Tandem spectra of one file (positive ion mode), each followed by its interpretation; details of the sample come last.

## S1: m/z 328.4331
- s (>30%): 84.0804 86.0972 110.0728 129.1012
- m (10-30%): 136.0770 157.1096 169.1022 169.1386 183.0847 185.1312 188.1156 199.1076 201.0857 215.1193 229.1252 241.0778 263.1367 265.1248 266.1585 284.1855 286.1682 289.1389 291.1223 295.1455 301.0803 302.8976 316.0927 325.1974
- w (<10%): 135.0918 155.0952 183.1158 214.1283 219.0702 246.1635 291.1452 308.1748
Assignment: Small ions: 86.0972 C5H12N+, 84.0804 C5H10N+. tR 2.2 min.

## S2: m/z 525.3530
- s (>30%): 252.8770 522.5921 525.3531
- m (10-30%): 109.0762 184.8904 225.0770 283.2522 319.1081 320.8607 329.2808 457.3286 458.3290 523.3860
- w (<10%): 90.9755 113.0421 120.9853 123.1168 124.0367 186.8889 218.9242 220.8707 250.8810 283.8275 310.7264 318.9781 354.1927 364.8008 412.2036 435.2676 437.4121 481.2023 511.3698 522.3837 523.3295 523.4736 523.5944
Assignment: Small ions: 123.1168 C9H15+, 109.0762 C6H9N2+. tR 6.9 min.

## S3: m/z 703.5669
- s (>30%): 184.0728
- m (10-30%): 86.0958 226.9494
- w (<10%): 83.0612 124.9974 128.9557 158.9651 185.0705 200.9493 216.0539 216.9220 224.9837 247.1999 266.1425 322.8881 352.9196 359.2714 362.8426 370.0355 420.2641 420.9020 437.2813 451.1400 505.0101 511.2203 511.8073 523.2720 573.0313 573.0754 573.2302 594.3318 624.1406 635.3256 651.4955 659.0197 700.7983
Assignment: Small ions: 86.0958 C5H12N+, 83.0612 C4H7N2+. tR 6.3 min.

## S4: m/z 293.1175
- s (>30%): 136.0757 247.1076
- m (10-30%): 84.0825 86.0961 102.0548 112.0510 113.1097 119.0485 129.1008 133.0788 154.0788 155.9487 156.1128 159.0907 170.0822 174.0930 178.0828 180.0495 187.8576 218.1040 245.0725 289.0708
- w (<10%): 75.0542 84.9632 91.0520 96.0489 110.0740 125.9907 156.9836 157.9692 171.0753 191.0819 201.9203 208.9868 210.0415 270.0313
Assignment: Small ions: 102.0548 C4H8NO2+, 86.0961 C5H12N+. tR 1.5 min.

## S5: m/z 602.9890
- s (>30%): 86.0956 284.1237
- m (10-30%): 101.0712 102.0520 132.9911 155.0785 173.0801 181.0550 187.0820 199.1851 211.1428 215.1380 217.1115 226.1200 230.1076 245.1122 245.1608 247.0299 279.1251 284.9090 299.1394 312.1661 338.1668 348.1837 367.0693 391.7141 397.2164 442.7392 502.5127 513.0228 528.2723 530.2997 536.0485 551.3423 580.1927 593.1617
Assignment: Small ions: 101.0712 C4H9N2O+, 86.0956 C5H12N+. tR 3.0 min.

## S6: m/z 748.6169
- s (>30%): 184.0741 [C5H15NO4P+]
- m (10-30%): 200.9522 605.5464
- w (<10%): 86.0943 90.9737 104.9907 108.0467 125.0062 142.9507 158.9652 168.0558 184.0452 184.1178 185.0696 201.9543 204.0834 226.9531 268.9411 282.2735 336.8574 336.9334 358.8525 361.8753 362.8928 392.9802 404.0077 405.9007 434.8901 437.1842 488.9195 521.2743 529.0654 603.5419 608.1307 739.3366 745.6088
Assignment: Tentatively the lipid PC O-34:0 (C42H86NO7P, [M+H]+). This scan alone may not settle the call. Confidence 0.69. tR 6.5 min.

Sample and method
Instrument: maXis
Preparation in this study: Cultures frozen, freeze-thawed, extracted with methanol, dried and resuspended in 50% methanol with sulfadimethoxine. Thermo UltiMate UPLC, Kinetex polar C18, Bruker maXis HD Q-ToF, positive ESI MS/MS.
Sample: extract: methanol; medium: fecal culture medium with bile salts; method: polar C18 reverse phase, positive ESI, maXis Q-ToF; time: 72 h anaerobic incubation; strain: Enterococcus faecium ERV99; run type: medium control
Study: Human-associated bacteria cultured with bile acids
